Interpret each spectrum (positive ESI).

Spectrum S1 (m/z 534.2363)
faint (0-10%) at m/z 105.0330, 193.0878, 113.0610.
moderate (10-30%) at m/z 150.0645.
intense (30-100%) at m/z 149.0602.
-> Ion C27H36NO10+, likely [M+NH4]+ of C27H32O10; structure open. Class: Benzene and substituted derivatives. This scan alone may not settle the call. Observed at 387 s.
Structure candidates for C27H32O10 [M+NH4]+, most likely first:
O=C(CCCC(=O)OCCOCCOC(=O)c1ccccc1)OCCOCCOC(=O)c1ccccc1 (in silico), p=0.13
CC(CC(=O)OCCOCCOC(=O)c1ccccc1)C(=O)OCCOCCOC(=O)c1ccccc1 (in silico), p=0.03
none of these, p=0.84
Assigned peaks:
193.0878 C11H13O3+
149.0602 C9H9O2+
113.0610 C6H9O2+
105.0330 C7H5O+

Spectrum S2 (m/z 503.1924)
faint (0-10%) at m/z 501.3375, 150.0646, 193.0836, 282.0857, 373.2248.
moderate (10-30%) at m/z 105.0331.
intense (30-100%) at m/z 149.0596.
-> Ion C26H31O10+, likely [M+H]+ of C26H30O10; structure open. This scan alone may not settle the call. Observed at 372 s.
Structure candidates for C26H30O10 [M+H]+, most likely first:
O=C(CCC(=O)OCCOCCOC(=O)c1ccccc1)OCCOCCOC(=O)c1ccccc1 (in silico), p=0.20
none of these, p=0.80
Assigned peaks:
149.0596 C9H9O2+
105.0331 C7H5O+

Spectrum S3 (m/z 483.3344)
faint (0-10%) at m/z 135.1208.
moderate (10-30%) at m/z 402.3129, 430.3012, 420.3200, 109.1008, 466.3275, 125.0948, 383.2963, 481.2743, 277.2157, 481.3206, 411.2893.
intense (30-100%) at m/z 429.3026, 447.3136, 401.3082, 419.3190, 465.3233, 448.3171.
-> Ion C27H47O7+, likely [M+H]+ of C27H46O7; structure open. Observed at 385 s.
Assigned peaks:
465.3233 C27H45O6+
447.3136 C27H43O5+
429.3026 C27H41O4+
419.3190 C26H43O4+
411.2893 C27H39O3+
401.3082 C26H41O3+
383.2963 C26H39O2+
277.2157 C18H29O2+
125.0948 C8H13O+
109.1008 C8H13+

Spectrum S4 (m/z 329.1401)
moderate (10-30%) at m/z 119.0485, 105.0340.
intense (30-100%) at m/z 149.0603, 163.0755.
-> Tentatively 2-(2-benzoyloxyethoxy)ethyl 4-methylbenzoate, Cc1ccc(C(=O)OCCOCCOC(=O)c2ccccc2)cc1 (C19H20O5, [M+H]+). Observed at 381 s.
Structure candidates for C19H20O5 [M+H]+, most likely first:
2-(2-benzoyloxyethoxy)ethyl 4-methylbenzoate, Cc1ccc(C(=O)OCCOCCOC(=O)c2ccccc2)cc1, p=0.61
none of these, p=0.39
Assigned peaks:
163.0755 C10H11O2+
149.0603 C9H9O2+
119.0485 C8H7O+
105.0340 C7H5O+

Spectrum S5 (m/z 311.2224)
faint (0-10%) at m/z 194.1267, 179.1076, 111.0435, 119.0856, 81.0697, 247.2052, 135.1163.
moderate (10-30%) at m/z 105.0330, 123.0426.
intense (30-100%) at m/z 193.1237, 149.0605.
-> The ion is C18H31O4+. This scan alone may not settle the call. Observed at 383 s.
Assigned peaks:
247.2052 C17H27O+
193.1237 C12H17O2+
179.1076 C11H15O2+
149.0605 C9H9O2+
135.1163 C10H15+
123.0426 C7H7O2+
119.0856 C9H11+
111.0435 C6H7O2+
105.0330 C7H5O+
81.0697 C6H9+

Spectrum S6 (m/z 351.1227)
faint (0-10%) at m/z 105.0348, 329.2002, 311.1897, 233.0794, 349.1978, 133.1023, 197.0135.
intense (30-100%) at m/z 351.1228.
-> The ion is C21H19O5+. This scan alone may not settle the call. Observed at 381 s.

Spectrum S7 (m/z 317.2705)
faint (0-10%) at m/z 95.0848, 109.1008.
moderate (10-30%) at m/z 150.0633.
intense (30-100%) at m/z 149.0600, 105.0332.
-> Ion C18H37O4+, likely [M+H]+ of C18H36O4; structure open. Observed at 373 s.

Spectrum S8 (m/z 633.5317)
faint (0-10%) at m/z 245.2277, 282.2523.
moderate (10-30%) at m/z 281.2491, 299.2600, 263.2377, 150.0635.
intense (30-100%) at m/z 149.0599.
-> Best ion formula, uncertain: C36H73O8+. This scan alone may not settle the call. Observed at 365 s.
Structure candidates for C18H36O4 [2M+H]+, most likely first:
9,10-Dihydroxystearic acid, CCCCCCCCC(O)C(O)CCCCCCCC(=O)O, p=0.30
1-[(2S,5R)-5-ethyloxolan-2-yl]dodecane-1,4,5-triol, CCCCCCCC(O)C(O)CCC(O)C1CCC(CC)O1, p=0.03
none of these, p=0.67
Assigned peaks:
299.2600 C18H35O3+
281.2491 C18H33O2+
263.2377 C18H31O+
245.2277 C18H29+
149.0599 C9H9O2+

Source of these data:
Source: Homo sapiens
MS platform: maXis
Study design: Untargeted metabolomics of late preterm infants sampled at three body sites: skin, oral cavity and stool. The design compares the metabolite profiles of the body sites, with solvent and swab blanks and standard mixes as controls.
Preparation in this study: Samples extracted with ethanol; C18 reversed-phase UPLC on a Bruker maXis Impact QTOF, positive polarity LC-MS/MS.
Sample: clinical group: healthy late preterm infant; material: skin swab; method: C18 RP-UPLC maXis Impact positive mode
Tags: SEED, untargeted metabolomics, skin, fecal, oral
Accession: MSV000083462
